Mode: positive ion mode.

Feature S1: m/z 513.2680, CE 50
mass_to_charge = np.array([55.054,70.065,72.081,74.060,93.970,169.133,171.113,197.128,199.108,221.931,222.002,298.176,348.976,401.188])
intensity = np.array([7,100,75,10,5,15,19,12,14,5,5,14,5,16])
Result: Ion C25H38N4NaO6+, likely [M+Na]+ of C25H38N4O6; structure open. A better scan would help confirm this. (p = 0.93). RT 3.1 min.
Annotated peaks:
- m/z 298.176 C14H24N3O4+
- m/z 199.108 C9H15N2O3+
- m/z 197.128 C10H17N2O2+
- m/z 171.113 C8H15N2O2+
- m/z 169.133 C9H17N2O+
- m/z 74.060 C3H8NO+
- m/z 72.081 C4H10N+
- m/z 70.065 C4H8N+
- m/z 55.054 C4H7+

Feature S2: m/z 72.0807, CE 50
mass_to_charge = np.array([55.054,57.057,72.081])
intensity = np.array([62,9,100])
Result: The ion is C4H10N+. (p = 1.00). RT 3.1 min.
Annotated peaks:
- m/z 72.081 C4H10N+ (precursor)
- m/z 55.054 C4H7+

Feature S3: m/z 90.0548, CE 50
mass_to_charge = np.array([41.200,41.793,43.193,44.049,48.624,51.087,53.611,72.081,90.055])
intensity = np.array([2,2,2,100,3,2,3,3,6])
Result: [M+H]+ of C3H7NO2; best candidate, uncertain: Alanine, CC(N)C(=O)O. Class: Carboxylic acids and derivatives. (p = 0.51). RT 3.1 min.
Structure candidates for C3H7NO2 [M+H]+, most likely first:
- Alanine, CC(N)C(=O)O (0.51)
- Sarcosine, CNCC(=O)O (0.13)
- none of these (0.36)
Annotated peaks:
- m/z 90.055 C3H8NO2+ (precursor)
- m/z 44.049 C2H6N+

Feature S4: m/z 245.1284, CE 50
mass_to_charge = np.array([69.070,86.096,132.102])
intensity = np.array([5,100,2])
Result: [M+H]+ of C14H16N2O2; a weak lead is cyclo(L-Phe-D-Pro), O=C1NC(Cc2ccccc2)C(=O)N2CCCC12 or something close to it. (p = 0.64) The spectrum may be mixed. RT 3.1 min.
Structure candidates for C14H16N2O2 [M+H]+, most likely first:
- cyclo(L-Phe-D-Pro), O=C1NC(Cc2ccccc2)C(=O)N2CCCC12 (0.33)
- none of these (0.67)
Annotated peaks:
- m/z 86.096 C5H12N+
- m/z 69.070 C5H9+

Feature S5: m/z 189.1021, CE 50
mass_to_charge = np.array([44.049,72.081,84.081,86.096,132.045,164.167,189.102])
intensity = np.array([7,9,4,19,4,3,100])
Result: Ion C11H13N2O+, likely [M+H]+ of C11H12N2O; structure open. RT 3.1 min.

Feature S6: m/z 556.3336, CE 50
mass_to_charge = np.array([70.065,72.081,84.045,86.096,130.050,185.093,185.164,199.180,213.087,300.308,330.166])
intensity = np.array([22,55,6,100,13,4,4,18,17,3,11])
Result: By mass alone: 130.050 C5H8NO3+, 86.096 C5H12N+, 84.045 C4H6NO+, 72.081 C4H10N+, 70.065 C4H8N+. The spectrum may be mixed. RT 3.1 min.

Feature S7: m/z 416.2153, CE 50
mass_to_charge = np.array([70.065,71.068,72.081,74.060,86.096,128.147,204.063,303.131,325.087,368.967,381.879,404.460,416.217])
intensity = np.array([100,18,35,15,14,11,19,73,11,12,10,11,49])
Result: Ion C20H31N3NaO5+, likely [M+Na]+ of C20H31N3O5; structure open. (p = 0.87). RT 3.1 min.
Annotated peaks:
- m/z 416.217 C20H31N3NaO5+ (precursor)
- m/z 303.131 C14H20N2NaO4+
- m/z 204.063 C9H11NNaO3+
- m/z 86.096 C5H12N+
- m/z 74.060 C3H8NO+
- m/z 72.081 C4H10N+
- m/z 70.065 C4H8N+

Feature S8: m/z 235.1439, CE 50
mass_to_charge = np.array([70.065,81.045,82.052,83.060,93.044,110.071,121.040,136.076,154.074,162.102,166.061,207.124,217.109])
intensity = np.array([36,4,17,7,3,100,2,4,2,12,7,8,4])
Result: Tentative composition C13H19N2O2+. Another ion of the same compound would help confirm this. The spectrum may be mixed. RT 3.1 min.

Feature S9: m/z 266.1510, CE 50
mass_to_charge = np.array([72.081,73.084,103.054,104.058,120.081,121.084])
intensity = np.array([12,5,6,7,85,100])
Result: By mass alone: 120.081 C8H10N+, 103.054 C8H7+, 72.081 C4H10N+. The spectrum may be mixed. RT 3.1 min.

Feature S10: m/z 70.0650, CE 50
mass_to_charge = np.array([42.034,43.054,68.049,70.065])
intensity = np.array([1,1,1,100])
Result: The ion is C4H8N+. May be an in-source fragment. (p = 0.99). RT 3.1 min.
Annotated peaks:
- m/z 70.065 C4H8N+ (precursor)
- m/z 43.054 C3H7+
- m/z 42.034 C2H4N+

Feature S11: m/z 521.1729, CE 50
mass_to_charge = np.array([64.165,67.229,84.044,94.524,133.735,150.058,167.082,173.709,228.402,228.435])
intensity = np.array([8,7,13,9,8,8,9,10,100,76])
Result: Tentative composition C20H33N4O8S2+. A better scan would help confirm this. Some main peaks are unassigned, so the spectrum may be mixed. RT 3.1 min.

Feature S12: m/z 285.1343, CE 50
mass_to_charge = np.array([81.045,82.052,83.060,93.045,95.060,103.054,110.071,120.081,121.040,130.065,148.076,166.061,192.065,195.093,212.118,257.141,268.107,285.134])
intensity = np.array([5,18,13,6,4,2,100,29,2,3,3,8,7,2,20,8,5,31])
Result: [M+H]+ of C15H16N4O2; probably CYCLO(-HIS-PHE), O=C1NC(Cc2cnc[nH]2)C(=O)NC1Cc1ccccc1 or a near isomer. Class: Carboxylic acids and derivatives. (p = 0.71). RT 3.1 min.
Structure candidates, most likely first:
- CYCLO(-HIS-PHE), O=C1NC(Cc2cnc[nH]2)C(=O)NC1Cc1ccccc1 as [M+H]+ (0.71)
- Phe-his, NC(Cc1ccccc1)C(=O)NC(Cc1cnc[nH]1)C(=O)O as [M+H-H2O]+ (0.09)
- none of these (0.20)
Annotated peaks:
- m/z 285.134 C15H17N4O2+ (precursor)
- m/z 268.107 C15H14N3O2+
- m/z 212.118 C13H14N3+
- m/z 166.061 C7H8N3O2+
- m/z 120.081 C8H10N+
- m/z 110.071 C5H8N3+
- m/z 95.060 C5H7N2+
- m/z 93.045 C5H5N2+
- m/z 83.060 C4H7N2+
- m/z 81.045 C4H5N2+

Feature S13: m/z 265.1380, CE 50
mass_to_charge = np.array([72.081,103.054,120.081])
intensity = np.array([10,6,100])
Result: By mass alone: 120.081 C8H10N+, 103.054 C8H7+, 72.081 C4H10N+. The spectrum may be mixed. RT 3.1 min.

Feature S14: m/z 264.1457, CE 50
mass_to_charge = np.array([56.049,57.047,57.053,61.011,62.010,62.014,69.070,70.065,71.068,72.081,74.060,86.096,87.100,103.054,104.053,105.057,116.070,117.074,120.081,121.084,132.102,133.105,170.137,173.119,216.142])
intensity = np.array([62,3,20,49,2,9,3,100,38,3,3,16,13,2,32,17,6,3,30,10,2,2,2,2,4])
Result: Ion C11H23N2O3S+, likely [M+H]+ of C11H22N2O3S; structure open. Class: Carboxylic acids and derivatives. The selected precursor is its M+1 isotope peak. (p = 0.93). RT 3.1 min.

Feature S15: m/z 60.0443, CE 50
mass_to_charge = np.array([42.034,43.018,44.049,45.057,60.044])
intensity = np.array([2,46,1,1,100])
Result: The ion is C2H6NO+. Class: Carboximidic acids and derivatives. May be an in-source fragment. (p = 1.00). RT 3.1 min.
Annotated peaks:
- m/z 60.044 C2H6NO+ (precursor)
- m/z 43.018 C2H3O+
- m/z 42.034 C2H4N+

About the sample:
Mass spectrometer: Thermo Orbitrap Exploris 240
Run type: pooled QC
Run details: material: Bacterial cells
Dataset: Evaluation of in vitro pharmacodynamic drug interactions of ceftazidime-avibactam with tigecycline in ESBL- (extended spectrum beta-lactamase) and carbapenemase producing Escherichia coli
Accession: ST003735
